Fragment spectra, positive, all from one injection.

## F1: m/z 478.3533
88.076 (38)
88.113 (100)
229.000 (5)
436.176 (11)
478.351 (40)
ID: Small ions: 88.113 C5H14N+, 88.076 C4H10NO+. Formula candidates: C28H48NO5+, score 0.41. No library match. RT = 236 s

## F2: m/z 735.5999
184.073 (21) C5H15NO4P+
185.077 (7)
514.457 (4)
638.449 (7)
676.545 (18)
677.547 (100) C38H78O7P+
697.521 (17)
705.506 (10)
735.600 (21) C40H84N2O7P+ precursor
ID: Tentative composition C40H84N2O7P+. RT = 306 s

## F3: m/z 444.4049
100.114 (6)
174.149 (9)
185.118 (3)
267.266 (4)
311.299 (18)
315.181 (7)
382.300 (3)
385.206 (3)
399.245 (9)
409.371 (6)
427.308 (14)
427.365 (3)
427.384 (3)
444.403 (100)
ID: Tentative composition C26H54NO4+. This scan alone may not settle the call. RT = 268 s

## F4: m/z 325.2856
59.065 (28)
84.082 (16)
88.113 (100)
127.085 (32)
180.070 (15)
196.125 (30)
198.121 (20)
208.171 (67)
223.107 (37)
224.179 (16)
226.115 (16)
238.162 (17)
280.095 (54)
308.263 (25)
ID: Small ions: 88.113 C5H14N+, 84.082 C5H10N+. No formula scored well. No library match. RT = 208 s

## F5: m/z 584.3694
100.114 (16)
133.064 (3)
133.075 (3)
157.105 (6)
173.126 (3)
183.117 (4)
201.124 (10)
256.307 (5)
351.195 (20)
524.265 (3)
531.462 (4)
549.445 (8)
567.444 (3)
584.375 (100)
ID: Small ions: 133.075 C8H9N2+. No formula scored well. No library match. RT = 180 s

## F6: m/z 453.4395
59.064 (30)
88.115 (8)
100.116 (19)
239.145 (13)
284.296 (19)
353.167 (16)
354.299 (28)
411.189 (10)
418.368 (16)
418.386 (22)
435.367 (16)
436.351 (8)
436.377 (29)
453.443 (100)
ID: Tentative composition C28H57N2O2+. This ion alone may not settle the call. RT = 223 s

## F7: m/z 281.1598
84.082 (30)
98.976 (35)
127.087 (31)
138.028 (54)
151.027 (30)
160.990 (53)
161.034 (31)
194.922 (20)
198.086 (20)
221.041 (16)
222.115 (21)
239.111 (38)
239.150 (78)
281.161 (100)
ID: Losses from the precursor: C2H2O to 239.150. No formula scored well. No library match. RT = 208 s

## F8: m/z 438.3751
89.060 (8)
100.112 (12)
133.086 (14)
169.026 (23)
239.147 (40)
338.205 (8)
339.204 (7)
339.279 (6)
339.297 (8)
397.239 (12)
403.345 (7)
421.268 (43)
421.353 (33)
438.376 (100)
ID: Small ions: 100.112 C6H14N+, 89.060 C4H9O2+. No formula scored well. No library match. RT = 185 s

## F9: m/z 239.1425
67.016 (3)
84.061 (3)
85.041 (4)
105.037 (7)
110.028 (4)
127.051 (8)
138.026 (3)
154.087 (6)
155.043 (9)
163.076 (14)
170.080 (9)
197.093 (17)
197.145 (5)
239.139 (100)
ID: No formula scored well. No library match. RT = 300 s

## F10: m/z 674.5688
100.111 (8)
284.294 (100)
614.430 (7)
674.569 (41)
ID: Small ions: 100.111 C6H14N+. Formula candidates: C42H76NO5+, score 0.43. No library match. RT = 227 s

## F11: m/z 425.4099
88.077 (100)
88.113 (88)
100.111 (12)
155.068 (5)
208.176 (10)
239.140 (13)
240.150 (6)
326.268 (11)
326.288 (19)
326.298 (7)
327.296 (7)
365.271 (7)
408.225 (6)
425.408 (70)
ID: Small ions: 100.111 C6H14N+, 88.113 C5H14N+, 88.077 C4H10NO+. Formula candidates: C26H53N2O2+, score 0.28. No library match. RT = 270 s

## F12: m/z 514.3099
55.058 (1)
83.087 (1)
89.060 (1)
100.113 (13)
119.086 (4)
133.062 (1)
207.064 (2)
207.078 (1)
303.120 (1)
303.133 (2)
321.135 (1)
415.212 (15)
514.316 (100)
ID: Small ions: 119.086 C9H11+, 100.113 C6H14N+, 89.060 C4H9O2+. No formula scored well. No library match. RT = 313 s

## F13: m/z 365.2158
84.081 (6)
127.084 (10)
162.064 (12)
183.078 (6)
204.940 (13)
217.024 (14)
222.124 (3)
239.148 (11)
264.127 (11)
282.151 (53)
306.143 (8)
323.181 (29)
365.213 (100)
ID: Losses from the precursor: C3H9N to 306.143. Small ions: 84.081 C5H10N+. No formula scored well. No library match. RT = 248 s

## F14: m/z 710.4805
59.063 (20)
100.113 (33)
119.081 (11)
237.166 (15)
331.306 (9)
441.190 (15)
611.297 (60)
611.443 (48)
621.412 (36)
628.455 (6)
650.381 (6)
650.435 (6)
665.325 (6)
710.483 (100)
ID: Small ions: 119.081 C4H11N2O2+, 100.113 C6H14N+. No formula scored well. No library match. RT = 242 s

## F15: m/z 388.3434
83.050 (7) C5H7O+
100.110 (5)
101.062 (18)
111.044 (22) C6H7O2+
129.054 (67) C6H9O3+
133.092 (5)
147.064 (21)
241.181 (25)
259.193 (30)
283.175 (5)
371.204 (5)
371.231 (10)
371.316 (100) C22H43O4+
388.346 (7) C22H46NO4+ precursor
ID: Tentative composition C22H46NO4+. This ion alone may not settle the call. RT = 210 s

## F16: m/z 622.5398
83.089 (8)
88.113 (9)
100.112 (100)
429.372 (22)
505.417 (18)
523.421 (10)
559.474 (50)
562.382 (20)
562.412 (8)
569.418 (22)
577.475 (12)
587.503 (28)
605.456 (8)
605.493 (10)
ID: Losses from the precursor: H2O + NH3 to 587.503. Small ions: 100.112 C6H14N+, 88.113 C5H14N+. No formula scored well. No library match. RT = 178 s

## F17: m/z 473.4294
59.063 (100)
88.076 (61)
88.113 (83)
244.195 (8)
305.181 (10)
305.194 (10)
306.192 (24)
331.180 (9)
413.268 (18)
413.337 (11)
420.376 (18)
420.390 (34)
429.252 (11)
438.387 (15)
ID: Small ions: 88.113 C5H14N+, 88.076 C4H10NO+. No formula scored well. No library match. RT = 183 s

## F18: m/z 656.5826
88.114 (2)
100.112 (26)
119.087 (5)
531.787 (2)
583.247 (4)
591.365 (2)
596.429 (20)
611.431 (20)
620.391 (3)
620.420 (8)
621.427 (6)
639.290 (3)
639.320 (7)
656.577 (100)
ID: Small ions: 119.087 C9H11+, 100.112 C6H14N+. No formula scored well. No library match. RT = 246 s

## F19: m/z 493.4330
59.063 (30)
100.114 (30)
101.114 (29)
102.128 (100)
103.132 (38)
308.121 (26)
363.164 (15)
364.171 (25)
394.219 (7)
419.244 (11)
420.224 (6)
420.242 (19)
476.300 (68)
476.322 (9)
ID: Small ions: 102.128 C6H16N+. No formula scored well. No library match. RT = 237 s

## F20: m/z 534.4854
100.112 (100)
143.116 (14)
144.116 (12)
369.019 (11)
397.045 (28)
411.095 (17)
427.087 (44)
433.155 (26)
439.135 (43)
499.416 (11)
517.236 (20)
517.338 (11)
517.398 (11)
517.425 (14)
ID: Small ions: 100.112 C6H14N+. No formula scored well. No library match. RT = 237 s

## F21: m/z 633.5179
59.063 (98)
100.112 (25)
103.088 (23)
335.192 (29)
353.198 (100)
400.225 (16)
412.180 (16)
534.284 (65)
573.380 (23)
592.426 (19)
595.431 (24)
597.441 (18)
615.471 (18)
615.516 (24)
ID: Tentative composition C38H69N2O5+. This ion alone may not settle the call. RT = 186 s

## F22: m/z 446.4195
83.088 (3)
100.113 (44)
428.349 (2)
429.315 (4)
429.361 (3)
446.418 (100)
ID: Small ions: 100.113 C6H14N+. Formula candidates: C26H56NO4+, score 0.14. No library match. RT = 165 s

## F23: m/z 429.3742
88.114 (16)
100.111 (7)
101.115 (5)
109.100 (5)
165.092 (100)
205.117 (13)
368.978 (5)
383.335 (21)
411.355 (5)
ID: Losses from the precursor: C2H6O to 383.335. Small ions: 165.092 C10H13O2+, 100.111 C6H14N+. No formula scored well. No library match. RT = 298 s

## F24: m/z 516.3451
100.112 (100) C6H14N+
119.083 (8)
337.241 (8)
396.268 (8) C24H39KNO+
396.280 (16) C25H41KO+•
417.221 (9)
457.285 (7)
471.267 (10)
516.346 (62) C29H51KNO4+ precursor
ID: Tentative composition C29H51KNO4+. This ion alone may not settle the call. RT = 219 s

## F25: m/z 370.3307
83.084 (4)
88.076 (38) C4H10NO+
88.113 (100) C5H14N+
100.112 (14) C6H14N+
180.174 (4) C12H22N+
283.187 (7)
325.286 (12)
353.231 (4)
353.250 (6)
353.335 (7)
370.325 (26)
ID: Tentative composition C22H44NO3+. RT = 182 s

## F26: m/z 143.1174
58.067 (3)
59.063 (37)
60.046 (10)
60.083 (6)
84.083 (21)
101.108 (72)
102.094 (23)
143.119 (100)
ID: Tentative composition C7H15N2O+. This ion alone may not settle the call. RT = 215 s

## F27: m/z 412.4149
83.087 (8)
88.111 (6)
100.113 (66)
284.292 (7)
325.278 (11)
355.228 (4)
356.229 (20)
395.389 (100) C26H51O2+
412.411 (16) C26H54NO2+ precursor
ID: Ion formula C26H54NO2+; adduct and structure open. This scan alone may not settle the call. RT = 223 s

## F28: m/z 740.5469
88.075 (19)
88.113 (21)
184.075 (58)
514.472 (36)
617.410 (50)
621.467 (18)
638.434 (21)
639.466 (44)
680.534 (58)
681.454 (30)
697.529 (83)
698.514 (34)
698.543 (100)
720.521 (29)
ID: Small ions: 88.113 C5H14N+, 88.075 C4H10NO+. Formula candidates: C38H79NO10P+, score 0.13. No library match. RT = 304 s

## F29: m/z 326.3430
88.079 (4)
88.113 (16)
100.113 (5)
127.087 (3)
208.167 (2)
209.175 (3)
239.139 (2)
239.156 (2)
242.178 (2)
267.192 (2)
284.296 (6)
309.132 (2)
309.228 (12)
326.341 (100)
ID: Tentative composition C21H44NO+. This scan alone may not settle the call. RT = 259 s

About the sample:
Sample origin: Homo sapiens
Material: plasma
Method: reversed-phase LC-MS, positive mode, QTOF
Clinical group: scleroderma, low risk of PAH
Treatment: rest
Project: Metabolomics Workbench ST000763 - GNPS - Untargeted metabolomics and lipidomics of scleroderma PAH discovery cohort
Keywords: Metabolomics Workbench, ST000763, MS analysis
